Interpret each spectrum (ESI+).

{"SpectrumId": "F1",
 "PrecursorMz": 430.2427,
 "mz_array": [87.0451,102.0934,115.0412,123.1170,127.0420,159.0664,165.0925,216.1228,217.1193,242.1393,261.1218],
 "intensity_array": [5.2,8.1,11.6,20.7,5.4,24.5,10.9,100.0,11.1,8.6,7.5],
 "label": ["C4H7O2+","","C8H5N+•","C9H15+","","","","C10H18NO4+","","C12H20NO4+",""]}
-> Likely COC(=O)CCC(=O)OCCN1C(C)(C)CC(OC(=O)CCC(=O)OC)CC1(C)C (C21H35NO8, [M+H]+). Estimated probability 0.75. tR 3.9 min.
Structure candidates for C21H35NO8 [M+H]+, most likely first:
- COC(=O)CCC(=O)OCCN1C(C)(C)CC(OC(=O)CCC(=O)OC)CC1(C)C 75%
- not listed 25%

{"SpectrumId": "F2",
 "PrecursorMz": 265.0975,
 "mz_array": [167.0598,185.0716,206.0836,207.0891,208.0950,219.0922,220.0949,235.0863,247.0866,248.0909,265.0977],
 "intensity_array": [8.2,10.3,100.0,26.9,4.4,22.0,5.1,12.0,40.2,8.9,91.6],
 "label": ["C11H7N2+ (loss of C5H6O2)","C11H9N2O+ (loss of C5H4O)","C14H10N2+•","","","C15H11N2+ (loss of CH2O2)","","C15H11N2O+ (loss of CH2O)","C16H11N2O+ (loss of H2O)","","C16H13N2O2+ (precursor)"]}
-> Likely Perlolyrine, OCc1ccc(-c2nccc3c2[nH]c2ccccc23)o1 (C16H12N2O2, [M+H]+). Estimated probability 0.74. tR 3.9 min.
Structure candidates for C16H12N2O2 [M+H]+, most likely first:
- Perlolyrine, OCc1ccc(-c2nccc3c2[nH]c2ccccc23)o1 74%
- not listed 26%

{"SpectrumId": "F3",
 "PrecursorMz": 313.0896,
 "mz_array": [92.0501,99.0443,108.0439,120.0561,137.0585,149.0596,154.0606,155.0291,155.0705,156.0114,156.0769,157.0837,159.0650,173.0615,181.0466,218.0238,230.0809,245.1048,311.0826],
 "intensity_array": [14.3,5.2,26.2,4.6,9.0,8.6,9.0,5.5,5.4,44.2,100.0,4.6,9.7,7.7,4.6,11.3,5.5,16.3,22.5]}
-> Best ion formula, uncertain: C12H18NaO8+. A better scan would help confirm this. Some main peaks are unassigned, so the spectrum may be mixed. tR 4.3 min.

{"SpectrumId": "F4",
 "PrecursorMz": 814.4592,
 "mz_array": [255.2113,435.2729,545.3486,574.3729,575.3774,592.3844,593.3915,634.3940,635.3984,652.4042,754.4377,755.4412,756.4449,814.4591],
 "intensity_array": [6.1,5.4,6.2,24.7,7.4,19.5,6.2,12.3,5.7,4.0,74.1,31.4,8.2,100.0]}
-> Mass differences fit C2H4O2 to 754.4377, C6H12O6 to 634.3940. No confident formula. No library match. tR 4.0 min.

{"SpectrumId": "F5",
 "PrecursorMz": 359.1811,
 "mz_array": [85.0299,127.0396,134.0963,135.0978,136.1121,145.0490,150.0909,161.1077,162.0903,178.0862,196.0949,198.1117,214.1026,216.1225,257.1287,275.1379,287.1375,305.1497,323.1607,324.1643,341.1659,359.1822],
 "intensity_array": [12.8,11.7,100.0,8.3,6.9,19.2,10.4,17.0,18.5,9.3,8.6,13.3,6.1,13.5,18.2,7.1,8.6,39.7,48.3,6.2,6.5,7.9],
 "label": ["","C6H7O3+","C9H12N+","","C9H14N+","C6H9O4+","C9H12NO+","C10H13N2+","","C10H12NO2+","","C10H16NO3+","","C10H18NO4+","C15H17N2O2+","","","C16H21N2O4+ (loss of 3 H2O)","C16H23N2O5+ (loss of 2 H2O)","","","C16H27N2O7+ (precursor)"]}
-> C16H27N2O7+; most likely C16H26N2O7 as [M+H]+. No structure assigned. Estimated probability 0.81. tR 0.6 min.
Structure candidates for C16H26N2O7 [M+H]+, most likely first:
- O=Cc1ccc(CO)n1CCCCNCC(=O)C(O)C(O)C(O)CO (in silico) 15%
- not listed 85%

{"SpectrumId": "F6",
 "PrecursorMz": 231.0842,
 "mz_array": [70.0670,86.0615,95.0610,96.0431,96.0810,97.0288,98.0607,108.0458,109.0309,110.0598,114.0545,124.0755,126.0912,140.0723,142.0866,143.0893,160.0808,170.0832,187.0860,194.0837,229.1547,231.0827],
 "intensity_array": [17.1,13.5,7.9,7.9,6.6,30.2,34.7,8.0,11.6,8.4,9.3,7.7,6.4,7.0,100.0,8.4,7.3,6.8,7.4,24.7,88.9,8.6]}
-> By mass alone: 126.0912 C7H12NO+, 124.0755 C7H10NO+, 114.0545 C5H8NO2+, 110.0598 C6H8NO+, 96.0810 C6H10N+. No confident formula. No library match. tR 0.4 min.

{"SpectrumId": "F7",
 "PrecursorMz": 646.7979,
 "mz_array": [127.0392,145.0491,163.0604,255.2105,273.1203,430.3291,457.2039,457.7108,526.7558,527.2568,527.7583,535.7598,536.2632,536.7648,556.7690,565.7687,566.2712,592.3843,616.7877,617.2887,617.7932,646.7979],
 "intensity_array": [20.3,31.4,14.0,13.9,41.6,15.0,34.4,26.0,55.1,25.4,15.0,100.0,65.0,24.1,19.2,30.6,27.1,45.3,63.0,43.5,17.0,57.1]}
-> Mass differences fit CH2O to 616.7877. By mass alone: 163.0604 C6H11O5+, 127.0392 C6H7O3+. No confident formula. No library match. tR 4.0 min.

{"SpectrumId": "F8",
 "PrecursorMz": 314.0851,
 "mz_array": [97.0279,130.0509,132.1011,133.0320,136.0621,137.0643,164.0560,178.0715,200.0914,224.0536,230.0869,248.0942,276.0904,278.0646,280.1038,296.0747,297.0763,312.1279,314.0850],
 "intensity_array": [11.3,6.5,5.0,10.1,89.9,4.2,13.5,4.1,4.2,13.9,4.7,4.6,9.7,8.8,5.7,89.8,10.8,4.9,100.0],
 "label": ["C5H5O2+","C5H8NO3+","C6H14NO2+","","","","C5H10NO5+","C6H12NO5+","C9H14NO4+","C8H11NNaO5+ (loss of C3H6O3)","","","","","","C11H15NNaO7+ (loss of H2O)","","","C11H17NNaO8+ (precursor)"]}
-> Best ion formula, uncertain: C11H17NNaO8+. Estimated probability 0.69. tR 0.3 min.
Structure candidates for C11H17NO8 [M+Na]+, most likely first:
- N-Fructosyl pyroglutamate, O=C(O)C1CCC(=O)N1CC1(O)OC(CO)C(O)C1O 8%
- O=C(O)C1CCC(=O)N1CC1(O)OCC(O)C(O)C1O 7%
- O=C(CN1C(=O)CCC1C(=O)O)C(O)C(O)C(O)CO 3%
- O=C(O)C1CCC(=O)N1C1(CO)OC(CO)C(O)C1O 3%
- not listed 79%

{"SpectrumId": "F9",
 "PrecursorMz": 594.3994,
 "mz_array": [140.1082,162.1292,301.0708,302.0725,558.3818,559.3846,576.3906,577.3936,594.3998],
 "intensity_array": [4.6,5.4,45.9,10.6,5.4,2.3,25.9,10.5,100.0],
 "label": ["","","C16H13O6+","","","","C33H54NO7+ (loss of H2O)","","C33H56NO8+ (precursor)"]}
-> C33H56NO8+; most likely C33H55NO8 as [M+H]+. No structure assigned. Class: Steroids and steroid derivatives. Estimated probability 0.83. tR 4.2 min.

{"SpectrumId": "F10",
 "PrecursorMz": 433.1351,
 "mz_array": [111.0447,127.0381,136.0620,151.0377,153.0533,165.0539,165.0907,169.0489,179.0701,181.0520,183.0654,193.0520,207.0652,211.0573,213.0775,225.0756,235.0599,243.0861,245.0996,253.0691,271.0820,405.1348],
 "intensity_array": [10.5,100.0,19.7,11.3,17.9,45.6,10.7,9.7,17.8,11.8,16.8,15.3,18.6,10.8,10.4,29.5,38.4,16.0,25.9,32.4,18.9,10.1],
 "label": ["C6H7O2+","C6H7O3+","","","","C9H9O3+","C10H13O2+","C8H9O4+","C10H11O3+","","C9H11O4+","","C11H11O4+","","","C11H13O5+","C12H11O5+","C11H15O6+","","","C12H15O7+",""]}
-> [M+H]+ of C18H24O12; a weak lead is Licoagroside B, Cc1occc(=O)c1OC1OC(COC(=O)CC(C)(O)CC(=O)O)C(O)C(O)C1O or something close to it. A better scan would help confirm this. Estimated probability 0.56. tR 0.5 min.
Structure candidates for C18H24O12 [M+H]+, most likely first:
- Licoagroside B, Cc1occc(=O)c1OC1OC(COC(=O)CC(C)(O)CC(=O)O)C(O)C(O)C1O 24%
- not listed 76%

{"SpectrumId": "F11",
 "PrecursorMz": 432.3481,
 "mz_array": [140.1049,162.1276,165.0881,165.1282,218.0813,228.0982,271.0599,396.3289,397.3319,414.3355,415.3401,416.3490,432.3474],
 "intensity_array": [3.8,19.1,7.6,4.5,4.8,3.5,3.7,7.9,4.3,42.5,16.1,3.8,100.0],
 "label": ["","C11H16N+","","C11H17O+","","","","","","C27H44NO2+ (loss of H2O)","","","C27H46NO3+ (precursor)"]}
-> The ion is C27H46NO3+. A better scan would help confirm this. Estimated probability 0.92. tR 4.2 min.

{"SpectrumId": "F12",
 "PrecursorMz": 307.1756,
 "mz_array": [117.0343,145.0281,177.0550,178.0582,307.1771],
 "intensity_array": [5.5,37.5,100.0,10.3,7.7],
 "label": ["C8H5O+","C9H5O2+","C10H9O3+","","C15H23N4O3+ (precursor)"]}
-> C15H23N4O3+; most likely C15H22N4O3 as [M+H]+. No structure assigned. Class: Cinnamic acids and derivatives. Estimated probability 0.98. tR 3.2 min.
Structure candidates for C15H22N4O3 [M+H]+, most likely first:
- Feruloyl agmatine, COc1cc(C=CC(=O)NCCCCNC(=N)N)ccc1O 30%
- not listed 70%

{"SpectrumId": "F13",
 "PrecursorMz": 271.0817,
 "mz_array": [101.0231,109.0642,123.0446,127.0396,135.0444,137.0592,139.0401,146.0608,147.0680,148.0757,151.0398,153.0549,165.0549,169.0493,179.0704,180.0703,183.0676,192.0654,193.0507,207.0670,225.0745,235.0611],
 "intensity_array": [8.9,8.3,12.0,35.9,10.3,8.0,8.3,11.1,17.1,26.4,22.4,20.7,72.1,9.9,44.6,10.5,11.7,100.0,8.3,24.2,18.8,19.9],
 "label": ["C4H5O3+","C7H9O+","C7H7O2+","C6H7O3+","C8H7O2+","C8H9O2+","","","","","C8H7O3+","C8H9O3+","C9H9O3+","C8H9O4+","C10H11O3+ (loss of C2H4O4)","","","","","","","C12H11O5+ (loss of 2 H2O)"]}
-> The ion is C12H15O7+. Estimated probability 0.95. tR 0.9 min.

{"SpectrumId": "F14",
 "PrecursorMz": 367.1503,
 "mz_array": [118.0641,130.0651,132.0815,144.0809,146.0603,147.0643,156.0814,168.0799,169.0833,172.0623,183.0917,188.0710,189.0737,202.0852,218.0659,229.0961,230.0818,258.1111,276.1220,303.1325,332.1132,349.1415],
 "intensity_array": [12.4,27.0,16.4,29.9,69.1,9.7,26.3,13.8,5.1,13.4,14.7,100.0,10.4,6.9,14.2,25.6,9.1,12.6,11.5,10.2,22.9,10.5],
 "label": ["","C9H8N+ indolylmethyl (quinolinium)","C9H10N+","C10H10N+","C9H8NO+","","C11H10N+","C12H10N+","","C10H8N2O+•","C12H11N2+","C11H10NO2+","","","C8H12NO6+","","C13H12NO3+","","","","C17H18NO6+ (loss of H2O + NH3)",""]}
-> Likely 1-beta-D-Glucopyranosyl-L-tryptophan, NC(Cc1cn(C2OC(CO)C(O)C(O)C2O)c2ccccc12)C(=O)O (C17H22N2O7, [M+H]+). Class: Nucleoside and nucleotide analogues. Estimated probability 0.71. tR 0.8 min.
Structure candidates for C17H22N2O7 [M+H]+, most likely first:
- 1-beta-D-Glucopyranosyl-L-tryptophan, NC(Cc1cn(C2OC(CO)C(O)C(O)C2O)c2ccccc12)C(=O)O 71%
- Tryptophan 2-C-mannoside, NC(Cc1c(C2OC(CO)C(O)C(O)C2O)[nH]c2ccccc12)C(=O)O 9%
- not listed 20%

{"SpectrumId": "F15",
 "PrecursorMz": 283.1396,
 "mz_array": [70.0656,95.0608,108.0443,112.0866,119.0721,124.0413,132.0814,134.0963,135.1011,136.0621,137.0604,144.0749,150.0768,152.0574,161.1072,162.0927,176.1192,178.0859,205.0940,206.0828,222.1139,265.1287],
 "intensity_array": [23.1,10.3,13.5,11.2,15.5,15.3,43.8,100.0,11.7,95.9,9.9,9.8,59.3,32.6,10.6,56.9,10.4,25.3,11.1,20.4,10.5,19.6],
 "label": ["C4H8N+","C5H7N2+","C6H6NO+","C5H10N3+","C8H9N+•","","C9H10N+","C9H12N+","","","C8H9O2+","","C5H12NO4+","C7H8N2O2+•","C10H13N2+","","C10H14N3+","C10H12NO2+","C6H13N4O4+ (loss of C6H6)","","","C12H17N4O3+ (loss of H2O)"]}
-> C12H19N4O4+; most likely C12H18N4O4 as [M+H]+. No structure assigned. A better scan would help confirm this. Estimated probability 0.81. tR 0.5 min.

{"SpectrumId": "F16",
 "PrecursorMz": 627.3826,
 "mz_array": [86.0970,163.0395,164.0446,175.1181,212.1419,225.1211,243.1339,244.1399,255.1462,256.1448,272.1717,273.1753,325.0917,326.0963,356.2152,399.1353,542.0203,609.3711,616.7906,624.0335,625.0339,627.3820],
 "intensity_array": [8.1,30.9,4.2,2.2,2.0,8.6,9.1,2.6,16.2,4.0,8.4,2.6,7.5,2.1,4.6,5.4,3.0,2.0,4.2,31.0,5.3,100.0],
 "label": ["C5H12N+","C9H7O3+","","","","","C11H19N2O4+","","","C15H18N3O+","C11H22N5O3+","","C15H17O8+","","","","","C28H49N8O7+ (loss of H2O)","","","","C28H51N8O8+ (precursor)"]}
-> C28H51N8O8+; most likely C28H50N8O8 as [M+H]+. No structure assigned. A better scan would help confirm this. Estimated probability 0.75. tR 3.8 min.

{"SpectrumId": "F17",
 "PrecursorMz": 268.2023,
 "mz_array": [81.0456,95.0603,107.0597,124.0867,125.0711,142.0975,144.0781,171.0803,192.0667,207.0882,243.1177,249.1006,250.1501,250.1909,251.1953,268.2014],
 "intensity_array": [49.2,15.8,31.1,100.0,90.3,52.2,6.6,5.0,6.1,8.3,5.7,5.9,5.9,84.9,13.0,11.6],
 "label": ["C4H5N2+","C5H7N2+","C6H7N2+","C6H10N3+","C6H9N2O+","C6H12N3O+","","","","","","","","C14H24N3O+ (loss of H2O)","","C14H26N3O2+ (precursor)"]}
-> Tentatively CCCCCCCC(=O)NC(CO)Cc1cnc[nH]1 (C14H25N3O2, [M+H]+). Class: Fatty Acyls. Estimated probability 0.64. tR 3.8 min.
Structure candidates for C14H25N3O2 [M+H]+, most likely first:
- CCCCCCCC(=O)NC(CO)Cc1cnc[nH]1 64%
- not listed 36%

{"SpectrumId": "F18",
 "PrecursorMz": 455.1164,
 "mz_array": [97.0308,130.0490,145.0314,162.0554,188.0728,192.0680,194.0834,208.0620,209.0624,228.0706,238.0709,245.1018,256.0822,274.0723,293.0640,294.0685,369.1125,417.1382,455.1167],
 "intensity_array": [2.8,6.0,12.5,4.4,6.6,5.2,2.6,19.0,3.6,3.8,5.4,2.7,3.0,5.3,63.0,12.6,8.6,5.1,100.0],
 "label": ["","","","","","","","","","","","C11H17O6+","","","C12H14NaO7+","","","","C18H24NaO12+ (precursor)"]}
-> C18H24NaO12+; most likely C18H24O12 as [M+Na]+. No structure assigned. A better scan would help confirm this. Estimated probability 0.89. tR 0.9 min.
Structure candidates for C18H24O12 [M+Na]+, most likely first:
- Griselinoside, COC(=O)C1=COC(OC2OC(CO)C(O)C(O)C2O)C2C(C(=O)OC)CC(=O)C12 23%
- Asperulosidic acid, CC(=O)OCC1=CC(O)C2C(C(=O)O)=COC(OC3OC(CO)C(O)C(O)C3O)C12 8%
- not listed 69%

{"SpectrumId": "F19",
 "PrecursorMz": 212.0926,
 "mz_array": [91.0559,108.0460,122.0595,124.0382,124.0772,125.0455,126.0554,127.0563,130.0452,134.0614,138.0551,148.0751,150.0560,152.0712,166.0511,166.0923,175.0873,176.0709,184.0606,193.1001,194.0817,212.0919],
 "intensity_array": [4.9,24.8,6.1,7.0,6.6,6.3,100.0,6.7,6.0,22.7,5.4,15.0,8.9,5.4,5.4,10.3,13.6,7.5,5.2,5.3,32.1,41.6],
 "label": ["","","C7H8NO+ (loss of C3H6O3)","","","","C6H8NO2+ (loss of C4H6O2)","","","","C7H8NO2+ (loss of C3H6O2)","C9H10NO+ (loss of CH2O2 + H2O)","C8H8NO2+ (loss of C2H6O2)","C8H10NO2+ (loss of C2H4O2)","","","","C10H10NO2+ (loss of 2 H2O)","C8H10NO4+ (loss of C2H4)","","C10H12NO3+ (loss of H2O)","C10H14NO4+ (precursor)"]}
-> Best ion formula, uncertain: C10H14NO4+. Estimated probability 0.77. tR 0.4 min.

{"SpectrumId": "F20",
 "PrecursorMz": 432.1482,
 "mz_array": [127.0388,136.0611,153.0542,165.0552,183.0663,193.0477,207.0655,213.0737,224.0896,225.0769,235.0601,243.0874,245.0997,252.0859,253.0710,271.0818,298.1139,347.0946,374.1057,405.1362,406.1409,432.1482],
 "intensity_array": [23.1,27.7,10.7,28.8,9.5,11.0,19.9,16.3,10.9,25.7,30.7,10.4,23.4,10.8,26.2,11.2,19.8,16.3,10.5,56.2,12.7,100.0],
 "label": ["C6H7O3+","C4H10NO4+","C8H9O3+","C9H9O3+","","C8H10NaO4+","C11H11O4+","C8H14NaO5+","C9H15NNaO4+","","C12H11O5+","C11H15O6+","C9H18NaO6+","","","C12H15O7+","C10H20NO9+","C12H20NaO10+ (loss of C4H7NO)","C13H21NNaO10+ (loss of C3H6O)","C15H26NaO11+ (loss of HCN)","","C16H27NNaO11+ (precursor)"]}
-> Best ion formula, uncertain: C16H27NNaO11+. Class: Organooxygen compounds. A better scan would help confirm this. Estimated probability 0.72. tR 0.5 min.
Structure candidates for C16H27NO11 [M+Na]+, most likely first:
- Linustatin, CC(C)(C#N)OC1OC(COC2OC(CO)C(O)C(O)C2O)C(O)C(O)C1O 13%
- not listed 87%

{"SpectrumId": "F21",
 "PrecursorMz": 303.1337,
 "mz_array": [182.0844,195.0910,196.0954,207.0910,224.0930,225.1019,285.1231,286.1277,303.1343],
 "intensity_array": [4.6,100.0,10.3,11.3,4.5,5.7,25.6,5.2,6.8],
 "label": ["","C13H11N2+","","C14H11N2+ (loss of C2H8O4)","","C14H13N2O+ (loss of C2H6O3)","C16H17N2O3+ (loss of H2O)","","C16H19N2O4+ (precursor)"]}
-> Tentatively Aspergillspin B, OCC(O)C(O)CC(O)c1nccc2c1[nH]c1ccccc12 (C16H18N2O4, [M+H]+). Class: Harmala alkaloids. Estimated probability 0.63. tR 2.4 min.
Structure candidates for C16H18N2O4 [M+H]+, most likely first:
- Aspergillspin B, OCC(O)C(O)CC(O)c1nccc2c1[nH]c1ccccc12 63%
- not listed 37%

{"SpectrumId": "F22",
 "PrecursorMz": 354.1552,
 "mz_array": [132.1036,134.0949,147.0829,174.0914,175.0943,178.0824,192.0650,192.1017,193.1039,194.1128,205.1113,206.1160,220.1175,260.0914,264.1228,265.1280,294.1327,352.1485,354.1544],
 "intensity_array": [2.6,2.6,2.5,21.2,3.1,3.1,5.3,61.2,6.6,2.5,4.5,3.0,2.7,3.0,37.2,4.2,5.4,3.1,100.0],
 "label": ["","","","C11H12NO+","","","C10H10NO3+","C11H14NO2+","","","","","C9H18NO5+","C14H14NO4+ (loss of C3H10O3)","C14H18NO4+ (loss of C3H6O3)","","C15H20NO5+ (loss of C2H4O2)","",""]}
-> C17H24NO7+; most likely C17H23NO7 as [M+H]+. No structure assigned. Estimated probability 0.71. tR 0.6 min.

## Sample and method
Source given for the study: food metagenome
Acquired on: maXis
Sample: method: C18 reverse phase, positive ESI, maXis Impact HD; extract: ethanol-water; material: food
Dataset: GFOP - Food - Plate1-26;28
Tags: Food, Global FoodOmics, GFOP, Beverage
